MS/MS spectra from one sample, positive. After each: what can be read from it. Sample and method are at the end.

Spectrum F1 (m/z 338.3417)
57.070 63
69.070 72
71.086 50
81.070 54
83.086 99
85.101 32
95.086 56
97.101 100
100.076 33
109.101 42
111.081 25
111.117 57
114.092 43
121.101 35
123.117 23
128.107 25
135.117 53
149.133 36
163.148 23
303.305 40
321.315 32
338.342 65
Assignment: Ion C22H44NO+, likely [M+H]+ of C22H43NO; structure open. (p = 0.96). Observed at 24.5 min.
Assigned peaks: 57.070 C4H9+; 69.070 C5H9+; 71.086 C5H11+; 81.070 C6H9+; 83.086 C6H11+; 85.101 C6H13+; 95.086 C7H11+; 97.101 C7H13+; 100.076 C5H10NO+; 109.101 C8H13+; 111.081 C7H11O+; 111.117 C8H15+; 114.092 C6H12NO+; 121.101 C9H13+; 123.117 C9H15+; 128.107 C7H14NO+; 135.117 C10H15+; 149.133 C11H17+; 163.148 C12H19+; 303.305 C22H39+ (H2O + NH3 lost); 321.315 C22H41O+ (NH3 lost); 338.342 C22H44NO+ (precursor)

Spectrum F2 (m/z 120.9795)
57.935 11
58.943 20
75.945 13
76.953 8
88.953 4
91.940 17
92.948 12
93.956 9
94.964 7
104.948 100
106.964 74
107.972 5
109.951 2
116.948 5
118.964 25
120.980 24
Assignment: Likely inorganic or metal-containing ion. (p = 0.80). Observed at 24.5 min.

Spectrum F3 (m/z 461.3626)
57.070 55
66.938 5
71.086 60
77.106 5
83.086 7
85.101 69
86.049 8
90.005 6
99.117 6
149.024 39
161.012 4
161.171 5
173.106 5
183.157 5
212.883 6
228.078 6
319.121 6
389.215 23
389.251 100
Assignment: Ion formula C29H49O4+; adduct and structure open. (p = 0.98). Observed at 24.4 min.
Assigned peaks: 57.070 C4H9+; 71.086 C5H11+; 83.086 C6H11+; 85.101 C6H13+; 99.117 C7H15+; 149.024 C8H5O3+

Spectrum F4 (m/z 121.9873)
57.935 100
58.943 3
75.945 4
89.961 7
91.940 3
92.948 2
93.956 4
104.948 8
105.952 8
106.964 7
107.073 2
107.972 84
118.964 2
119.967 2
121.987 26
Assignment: Likely inorganic or metal-containing ion. (p = 0.80). Observed at 24.5 min.

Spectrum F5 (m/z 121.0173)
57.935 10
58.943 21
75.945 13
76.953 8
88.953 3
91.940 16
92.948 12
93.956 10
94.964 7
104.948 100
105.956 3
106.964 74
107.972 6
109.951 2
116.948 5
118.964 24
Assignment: Likely inorganic or metal-containing ion. (p = 0.80). Observed at 24.4 min.

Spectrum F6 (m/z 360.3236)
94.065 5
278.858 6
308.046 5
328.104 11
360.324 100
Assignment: Ion formula C22H43NNaO+; adduct and structure open. Another ion of the same compound would help confirm this. Observed at 24.3 min.

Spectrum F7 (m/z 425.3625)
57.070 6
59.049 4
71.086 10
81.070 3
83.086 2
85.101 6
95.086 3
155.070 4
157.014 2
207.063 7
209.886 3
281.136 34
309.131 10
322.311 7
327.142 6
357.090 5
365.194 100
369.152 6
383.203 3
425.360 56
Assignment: Ion formula C26H49O4+; adduct and structure open. Another ion of the same compound would help confirm this. Observed at 24.4 min.

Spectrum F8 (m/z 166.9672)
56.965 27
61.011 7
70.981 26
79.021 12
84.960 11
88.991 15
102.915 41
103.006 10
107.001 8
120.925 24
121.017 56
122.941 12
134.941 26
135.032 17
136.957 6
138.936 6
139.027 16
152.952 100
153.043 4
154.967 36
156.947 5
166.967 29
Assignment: Likely inorganic or metal-containing ion. (p = 0.80). Observed at 24.5 min.

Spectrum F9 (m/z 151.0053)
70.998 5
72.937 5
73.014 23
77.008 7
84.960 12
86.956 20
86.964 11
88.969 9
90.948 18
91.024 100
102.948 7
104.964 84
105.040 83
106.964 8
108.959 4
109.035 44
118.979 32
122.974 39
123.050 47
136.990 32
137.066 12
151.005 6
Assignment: Probably not a sample metabolite as such: iron adduct ion, FeC3H11O3+. A better scan would help confirm this. (p = 0.95). Observed at 24.6 min.

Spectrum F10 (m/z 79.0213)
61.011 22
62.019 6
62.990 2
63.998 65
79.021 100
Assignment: C2H6OS, seen as [M+H]+; assigned to Dimethyl sulfoxide, C[S+](C)[O-]. (p = 0.90). Observed at 24.3 min.
Possible structures for C2H6OS [M+H]+ (probability): Dimethyl sulfoxide, C[S+](C)[O-], p=0.90; other, p=0.10
Assigned peaks: 61.011 C2H5S+ (H2O lost); 79.021 C2H7OS+ (precursor)

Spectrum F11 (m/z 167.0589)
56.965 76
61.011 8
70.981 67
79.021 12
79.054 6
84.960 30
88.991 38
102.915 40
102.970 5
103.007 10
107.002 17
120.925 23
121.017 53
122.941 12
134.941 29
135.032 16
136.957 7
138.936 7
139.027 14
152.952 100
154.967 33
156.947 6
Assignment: Mass differences fit C2H4 to 139.027, CH4O to 135.032, C2H6O to 121.017. Observed at 24.5 min.

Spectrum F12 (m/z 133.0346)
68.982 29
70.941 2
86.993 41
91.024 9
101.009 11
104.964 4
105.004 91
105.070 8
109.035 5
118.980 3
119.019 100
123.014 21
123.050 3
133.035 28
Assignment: Probably not a sample metabolite as such: magnesium adduct ion, MgC3H9O4+. (p = 0.97). Observed at 24.5 min.

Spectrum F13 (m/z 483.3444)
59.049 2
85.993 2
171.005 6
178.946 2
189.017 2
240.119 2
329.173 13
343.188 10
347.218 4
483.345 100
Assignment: Tentatively 2-O-(8-methylnonyl) 1-O-undecyl benzene-1,2-dicarboxylate, CCCCCCCCCCCOC(=O)c1ccccc1C(=O)OCCCCCCCC(C)C or a related isomer (C29H48O4, [M+Na]+). Class: Benzene and substituted derivatives. (p = 0.52). Observed at 24.3 min.
Possible structures for C29H48O4 [M+Na]+ (probability): 1-O-decyl 2-O-undecyl benzene-1,2-dicarboxylate, CCCCCCCCCCCOC(=O)c1ccccc1C(=O)OCCCCCCCCCC, p=0.27; 1-O-decyl 2-O-(9-methyldecyl) benzene-1,2-dicarboxylate, CCCCCCCCCCOC(=O)c1ccccc1C(=O)OCCCCCCCCC(C)C, p=0.10; CC(C)CCCCCCCCOC(=O)c1ccccc1C(=O)OCCCCCCCC(C)C, p=0.07; 2-O-(8-methylnonyl) 1-O-undecyl benzene-1,2-dicarboxylate, CCCCCCCCCCCOC(=O)c1ccccc1C(=O)OCCCCCCCC(C)C, p=0.05; other, p=0.51
Assigned peaks: 59.049 C3H7O+; 189.017 C8H6NaO4+; 329.173 C18H26NaO4+; 343.188 C19H28NaO4+; 483.345 C29H48NaO4+ (precursor)

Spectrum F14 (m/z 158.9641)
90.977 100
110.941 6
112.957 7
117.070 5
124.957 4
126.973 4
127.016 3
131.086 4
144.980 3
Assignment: Likely inorganic or metal-containing ion. (p = 0.80). Observed at 24.4 min.

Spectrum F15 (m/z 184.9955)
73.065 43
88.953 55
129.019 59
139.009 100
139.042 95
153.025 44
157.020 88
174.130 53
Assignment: Likely inorganic or metal-containing ion. A better scan would help confirm this. (p = 0.77). Observed at 24.4 min.

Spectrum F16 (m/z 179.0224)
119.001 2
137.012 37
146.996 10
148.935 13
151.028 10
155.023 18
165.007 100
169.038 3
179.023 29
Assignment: Probably not a sample metabolite as such: calcium adduct ion, CaC4H11O5+. A better scan would help confirm this. (p = 0.89). Observed at 24.3 min.

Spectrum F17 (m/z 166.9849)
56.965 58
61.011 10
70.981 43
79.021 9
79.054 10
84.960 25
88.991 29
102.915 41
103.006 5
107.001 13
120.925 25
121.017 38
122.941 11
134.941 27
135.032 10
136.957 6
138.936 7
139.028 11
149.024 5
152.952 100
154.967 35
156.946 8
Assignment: Likely inorganic or metal-containing ion. (p = 0.80). Observed at 24.5 min.

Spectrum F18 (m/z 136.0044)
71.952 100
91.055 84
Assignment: Likely inorganic or metal-containing ion. A better scan would help confirm this. (p = 0.76). Observed at 24.5 min.

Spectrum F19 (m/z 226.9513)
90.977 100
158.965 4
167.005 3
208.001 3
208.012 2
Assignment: Probably not a sample metabolite as such: salt cluster ion, C3HO4F3Na3+. (p = 0.97). Observed at 24.4 min.

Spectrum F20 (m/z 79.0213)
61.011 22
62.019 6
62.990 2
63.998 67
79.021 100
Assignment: C2H6OS, seen as [M+H]+; assigned to Dimethyl sulfoxide, C[S+](C)[O-]. (p = 0.90). Observed at 24.4 min.
Possible structures for C2H6OS [M+H]+ (probability): Dimethyl sulfoxide, C[S+](C)[O-], p=0.90; other, p=0.10
Assigned peaks: 61.011 C2H5S+ (H2O lost); 79.021 C2H7OS+ (precursor)

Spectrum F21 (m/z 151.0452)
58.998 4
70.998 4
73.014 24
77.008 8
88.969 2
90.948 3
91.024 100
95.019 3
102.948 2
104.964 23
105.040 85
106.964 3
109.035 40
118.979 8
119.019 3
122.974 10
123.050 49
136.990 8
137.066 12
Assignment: Mass differences fit CO to 123.050, C2H2O to 109.035, CH2O2 to 105.040, C2H4O2 to 91.024. Observed at 24.4 min.

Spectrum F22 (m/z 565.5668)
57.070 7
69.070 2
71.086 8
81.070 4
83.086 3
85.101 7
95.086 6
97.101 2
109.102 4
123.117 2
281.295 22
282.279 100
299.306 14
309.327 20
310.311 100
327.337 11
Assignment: Likely N-[2-(hexadecanoylamino)ethyl]octadecanamide, CCCCCCCCCCCCCCCCCC(=O)NCCNC(=O)CCCCCCCCCCCCCCC or a close isomer (C36H72N2O2, [M+H]+). (p = 0.72). Observed at 24.4 min.
Possible structures for C36H72N2O2 [M+H]+ (probability): N-[2-(hexadecanoylamino)ethyl]octadecanamide, CCCCCCCCCCCCCCCCCC(=O)NCCNC(=O)CCCCCCCCCCCCCCC, p=0.72; other, p=0.28
Assigned peaks: 57.070 C4H9+; 71.086 C5H11+; 81.070 C6H9+; 85.101 C6H13+; 95.086 C7H11+; 281.295 C18H37N2+; 282.279 C18H36NO+; 299.306 C18H39N2O+; 309.327 C20H41N2+; 310.311 C20H40NO+; 327.337 C20H43N2O+

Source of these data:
Acquired on: Q Exactive HF
Setting: river, Luxembourg monitoring
Material: river surface water
Method: LC-HRMS Q Exactive HF, positive mode
Extract: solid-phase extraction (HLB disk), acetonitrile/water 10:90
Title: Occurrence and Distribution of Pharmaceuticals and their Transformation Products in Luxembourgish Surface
